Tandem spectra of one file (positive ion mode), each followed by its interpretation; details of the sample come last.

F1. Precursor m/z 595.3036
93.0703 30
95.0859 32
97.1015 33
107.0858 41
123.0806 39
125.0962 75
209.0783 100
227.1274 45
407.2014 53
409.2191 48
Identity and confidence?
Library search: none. No formula scored well. Low-mass fragments fit 107.0858 C8H11+, 97.1015 C7H13+, 95.0859 C7H11+, 93.0703 C7H9+. tR 4.7 min.

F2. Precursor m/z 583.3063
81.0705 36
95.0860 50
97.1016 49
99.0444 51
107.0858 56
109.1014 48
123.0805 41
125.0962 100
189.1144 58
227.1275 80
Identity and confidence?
Ion formula probably C28H48NaO11+. This ion alone may not settle the call. tR 4.7 min.
Fragment ions: 81.0705: C6H9+; 95.0860: C7H11+; 97.1016: C7H13+; 99.0444: C5H7O2+; 107.0858: C8H11+; 109.1014: C8H13+; 227.1275: C12H19O4+

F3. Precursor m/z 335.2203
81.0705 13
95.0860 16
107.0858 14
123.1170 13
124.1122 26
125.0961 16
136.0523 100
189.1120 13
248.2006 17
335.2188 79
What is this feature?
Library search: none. No formula scored well. Low-mass fragments fit 124.1122 C8H14N+, 123.1170 C9H15+, 107.0858 C8H11+, 95.0860 C7H11+, 81.0705 C6H9+. tR 4.7 min.

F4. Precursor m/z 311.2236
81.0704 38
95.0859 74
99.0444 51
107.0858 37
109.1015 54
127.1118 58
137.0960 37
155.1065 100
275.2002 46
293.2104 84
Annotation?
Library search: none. No formula scored well. Low-mass fragments fit 137.0960 C9H13O+, 127.1118 C8H15O+, 109.1015 C8H13+, 107.0858 C8H11+, 99.0444 C5H7O2+, 95.0859 C7H11+, 81.0704 C6H9+. tR 4.7 min.

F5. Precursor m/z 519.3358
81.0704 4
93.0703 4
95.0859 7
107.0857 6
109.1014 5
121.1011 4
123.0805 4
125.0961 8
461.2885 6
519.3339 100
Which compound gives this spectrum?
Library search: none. Candidate ion formulas, none certain: C27H53O5P2+ 0.38. Low-mass fragments fit 109.1014 C8H13+, 107.0857 C8H11+, 95.0859 C7H11+, 93.0703 C7H9+, 81.0704 C6H9+. tR 4.7 min.

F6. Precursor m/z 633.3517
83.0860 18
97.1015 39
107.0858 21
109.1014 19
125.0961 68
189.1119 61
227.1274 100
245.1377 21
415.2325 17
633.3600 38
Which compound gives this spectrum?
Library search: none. No formula scored well. Low-mass fragments fit 109.1014 C8H13+, 107.0858 C8H11+, 97.1015 C7H13+, 83.0860 C6H11+. tR 4.7 min.

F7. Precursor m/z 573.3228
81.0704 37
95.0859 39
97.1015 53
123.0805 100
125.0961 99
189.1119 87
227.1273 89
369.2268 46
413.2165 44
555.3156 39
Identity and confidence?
Ion formula probably C25H45N6O9+. This spectrum alone may not be enough to confirm it. tR 4.7 min.
Fragment ions: 81.0704: C6H9+; 95.0859: C7H11+; 97.1015: C7H13+; 189.1119: C9H17O4+; 227.1273: C12H19O4+; 369.2268: C20H33O6+; 413.2165: C21H33O8+; 555.3156: C25H43N6O8+

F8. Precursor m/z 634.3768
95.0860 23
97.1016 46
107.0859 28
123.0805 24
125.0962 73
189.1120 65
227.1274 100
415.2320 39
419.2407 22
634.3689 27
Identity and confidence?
Ion formula probably C31H56NO12+. tR 4.8 min.
Fragment ions: 95.0860: C7H11+; 97.1016: C7H13+; 107.0859: C8H11+; 189.1120: C9H17O4+; 227.1274: C12H19O4+; 415.2320: C21H35O8+

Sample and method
Listed for the study as a whole: Homo sapiens, environmental samples
Instrument: Orbitrap (Q-Exactive)
Preparation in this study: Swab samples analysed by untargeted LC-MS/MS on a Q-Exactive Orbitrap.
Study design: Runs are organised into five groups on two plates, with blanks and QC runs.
This injection: material: swab
